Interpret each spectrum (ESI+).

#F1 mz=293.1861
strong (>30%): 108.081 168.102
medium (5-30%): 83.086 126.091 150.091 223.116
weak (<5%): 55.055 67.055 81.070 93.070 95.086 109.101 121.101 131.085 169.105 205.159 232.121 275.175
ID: The ion is C16H25N2O3+. A better scan would help confirm this. Retention time: 4.3 min.
Fragment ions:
  m/z 55.055 C4H7+
  m/z 81.070 C6H9+
  m/z 83.086 C6H11+
  m/z 95.086 C7H11+
  m/z 108.081 C7H10N+
  m/z 126.091 C7H12NO+
  m/z 150.091 C9H12NO+
  m/z 168.102 C9H14NO2+

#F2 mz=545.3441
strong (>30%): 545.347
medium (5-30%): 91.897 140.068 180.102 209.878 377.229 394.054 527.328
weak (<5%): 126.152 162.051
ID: The ion is C30H50NaO7+. A better scan would help confirm this. Retention time: 4.3 min.

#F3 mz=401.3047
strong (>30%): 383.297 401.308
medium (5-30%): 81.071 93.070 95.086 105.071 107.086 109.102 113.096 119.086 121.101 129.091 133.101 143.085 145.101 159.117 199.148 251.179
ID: The ion is C26H41O3+. Class: Steroids and steroid derivatives. Retention time: 4.3 min.
Fragment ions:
  m/z 81.071 C6H9+
  m/z 93.070 C7H9+
  m/z 95.086 C7H11+
  m/z 105.071 C8H9+
  m/z 107.086 C8H11+
  m/z 109.102 C8H13+
  m/z 113.096 C7H13O+
  m/z 119.086 C9H11+
  m/z 121.101 C9H13+
  m/z 129.091 C7H13O2+
  m/z 133.101 C10H13+
  m/z 143.085 C11H11+
  m/z 145.101 C11H13+
  m/z 159.117 C12H15+
  m/z 199.148 C15H19+
  m/z 401.308 C26H41O3+ precursor

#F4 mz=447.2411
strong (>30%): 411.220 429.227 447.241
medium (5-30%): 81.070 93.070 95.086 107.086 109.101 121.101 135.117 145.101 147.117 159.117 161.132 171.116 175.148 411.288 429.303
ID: Tentative composition C22H39O7S+. A better scan would help confirm this. Retention time: 4.4 min.
Fragment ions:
  m/z 81.070 C6H9+
  m/z 93.070 C7H9+
  m/z 95.086 C7H11+
  m/z 107.086 C8H11+
  m/z 109.101 C8H13+
  m/z 121.101 C9H13+
  m/z 135.117 C10H15+
  m/z 145.101 C11H13+
  m/z 147.117 C11H15+
  m/z 159.117 C12H15+
  m/z 161.132 C12H17+
  m/z 175.148 C13H19+
  m/z 411.220 C22H35O5S+ (2 H2O lost)
  m/z 447.241 C22H39O7S+ precursor

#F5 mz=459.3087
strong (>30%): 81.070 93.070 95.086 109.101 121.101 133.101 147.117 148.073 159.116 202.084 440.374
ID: Tentative composition C28H43O5+. A better scan would help confirm this. Retention time: 4.4 min.
Fragment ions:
  m/z 81.070 C6H9+
  m/z 93.070 C7H9+
  m/z 95.086 C7H11+
  m/z 109.101 C8H13+
  m/z 121.101 C9H13+
  m/z 133.101 C10H13+
  m/z 147.117 C11H15+
  m/z 159.116 C12H15+

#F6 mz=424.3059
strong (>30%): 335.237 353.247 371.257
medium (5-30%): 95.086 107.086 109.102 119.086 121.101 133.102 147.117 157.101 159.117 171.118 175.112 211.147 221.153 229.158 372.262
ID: Tentatively 3-Dehydrocholic acid, CC(CCC(=O)O)C1CCC2C3C(O)CC4CC(=O)CCC4(C)C3CC(O)C12C (C24H38O5, [M+NH4]+). Class: Steroids and steroid derivatives. Retention time: 4.4 min.
Fragment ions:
  m/z 95.086 C7H11+
  m/z 107.086 C8H11+
  m/z 109.102 C8H13+
  m/z 119.086 C9H11+
  m/z 121.101 C9H13+
  m/z 133.102 C10H13+
  m/z 147.117 C11H15+
  m/z 157.101 C12H13+
  m/z 159.117 C12H15+
  m/z 175.112 C12H15O+
  m/z 221.153 C14H21O2+
  m/z 335.237 C24H31O+ (H11NO4 lost)
  m/z 353.247 C24H33O2+ (H9NO3 lost)
Candidates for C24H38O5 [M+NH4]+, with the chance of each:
  3-Dehydrocholic acid, CC(CCC(=O)O)C1CCC2C3C(O)CC4CC(=O)CCC4(C)C3CC(O)C12C 51%
  6alpha,7alpha-Dihydroxy-3-oxo-5beta-cholan-24-oic Acid, CC(CCC(=O)O)C1CCC2C3C(O)C(O)C4CC(=O)CCC4(C)C3CCC12C 6%
  6beta,12alpha-Dihydroxy-3-oxo-5beta-cholan-24-oic Acid, CC(CCC(=O)O)C1CCC2C3CC(O)C4CC(=O)CCC4(C)C3CC(O)C12C 5%
  CC(CCC(=O)O)C1CCC2C3CCC4CC(O)CC(=O)C4(C)C3CC(O)C12C 5%
  none of these 33%

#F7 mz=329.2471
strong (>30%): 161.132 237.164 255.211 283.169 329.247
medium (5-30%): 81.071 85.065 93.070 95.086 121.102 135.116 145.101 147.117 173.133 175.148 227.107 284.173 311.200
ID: The ion is C22H33O2+. A better scan would help confirm this. Retention time: 4.4 min.
Fragment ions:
  m/z 81.071 C6H9+
  m/z 85.065 C5H9O+
  m/z 93.070 C7H9+
  m/z 95.086 C7H11+
  m/z 121.102 C9H13+
  m/z 135.116 C10H15+
  m/z 145.101 C11H13+
  m/z 147.117 C11H15+
  m/z 161.132 C12H17+
  m/z 173.133 C13H17+
  m/z 175.148 C13H19+
  m/z 255.211 C19H27+ (C3H6O2 lost)
  m/z 329.247 C22H33O2+ precursor

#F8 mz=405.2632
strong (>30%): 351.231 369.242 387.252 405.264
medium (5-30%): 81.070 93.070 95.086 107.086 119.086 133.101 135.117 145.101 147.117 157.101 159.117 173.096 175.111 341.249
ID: Likely formula C24H36O5 ([M+H]+, ion C24H37O5+). Class: Steroids and steroid derivatives. Retention time: 4.4 min.
Fragment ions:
  m/z 81.070 C6H9+
  m/z 93.070 C7H9+
  m/z 95.086 C7H11+
  m/z 107.086 C8H11+
  m/z 119.086 C9H11+
  m/z 133.101 C10H13+
  m/z 135.117 C10H15+
  m/z 145.101 C11H13+
  m/z 147.117 C11H15+
  m/z 157.101 C12H13+
  m/z 159.117 C12H15+
  m/z 173.096 C12H13O+
  m/z 175.111 C12H15O+
  m/z 369.242 C24H33O3+ (2 H2O lost)
  m/z 387.252 C24H35O4+ (H2O lost)
  m/z 405.264 C24H37O5+ precursor

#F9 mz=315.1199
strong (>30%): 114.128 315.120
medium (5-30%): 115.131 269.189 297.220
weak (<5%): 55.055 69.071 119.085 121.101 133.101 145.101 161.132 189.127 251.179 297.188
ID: Tentative composition C16H20NaO5+. This ion alone may not settle the call. Much of the strong signal is not assigned to this ion. Retention time: 4.4 min.

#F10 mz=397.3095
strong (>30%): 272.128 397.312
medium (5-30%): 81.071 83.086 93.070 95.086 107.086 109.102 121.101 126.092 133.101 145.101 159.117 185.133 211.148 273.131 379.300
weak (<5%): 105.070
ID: The ion is C27H41O2+. A better scan would help confirm this. Much of the strong signal is not assigned to this ion. Retention time: 4.4 min.

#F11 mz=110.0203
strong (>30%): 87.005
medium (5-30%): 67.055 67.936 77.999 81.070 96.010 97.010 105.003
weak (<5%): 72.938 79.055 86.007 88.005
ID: Reads as magnesium adduct ion (MgC2H4N3O+). A better scan would help confirm this. Retention time: 4.5 min.

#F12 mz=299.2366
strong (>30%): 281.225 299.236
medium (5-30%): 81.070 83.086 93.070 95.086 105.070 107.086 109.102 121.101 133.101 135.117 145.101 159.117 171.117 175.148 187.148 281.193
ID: The ion is C21H31O+. Class: Steroids and steroid derivatives. Retention time: 4.5 min.
Fragment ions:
  m/z 81.070 C6H9+
  m/z 83.086 C6H11+
  m/z 93.070 C7H9+
  m/z 95.086 C7H11+
  m/z 105.070 C8H9+
  m/z 107.086 C8H11+
  m/z 109.102 C8H13+
  m/z 121.101 C9H13+
  m/z 133.101 C10H13+
  m/z 135.117 C10H15+
  m/z 145.101 C11H13+
  m/z 159.117 C12H15+
  m/z 171.117 C13H15+
  m/z 175.148 C13H19+
  m/z 187.148 C14H19+
  m/z 299.236 C21H31O+ precursor

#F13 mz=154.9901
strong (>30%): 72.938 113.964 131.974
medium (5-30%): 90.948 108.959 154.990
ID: Reads as inorganic or metal-containing ion. Retention time: 4.5 min.

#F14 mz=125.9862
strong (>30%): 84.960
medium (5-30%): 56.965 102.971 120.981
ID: Reads as calcium adduct ion (CaC3H4NO2+). Retention time: 4.5 min.

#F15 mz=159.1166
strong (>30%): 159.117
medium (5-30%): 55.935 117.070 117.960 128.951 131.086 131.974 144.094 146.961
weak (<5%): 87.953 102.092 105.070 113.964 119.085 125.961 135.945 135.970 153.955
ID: Tentative composition C12H15+. A better scan would help confirm this. Retention time: 4.5 min.

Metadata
Organism or sample type: Rattus norvegicus
Acquired on: Q Exactive
Material: feces
Extract: methanol-water methanol-water (1:1)
Time: time point 3
Sleep: ad libitum
Strain: Sprague Dawley
Method: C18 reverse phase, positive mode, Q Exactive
Treatment: control diet
Latitude and longitude as deposited: 42.06 N, 87.67 W
Study: ONR Primary - Stool and Plasma
Keywords: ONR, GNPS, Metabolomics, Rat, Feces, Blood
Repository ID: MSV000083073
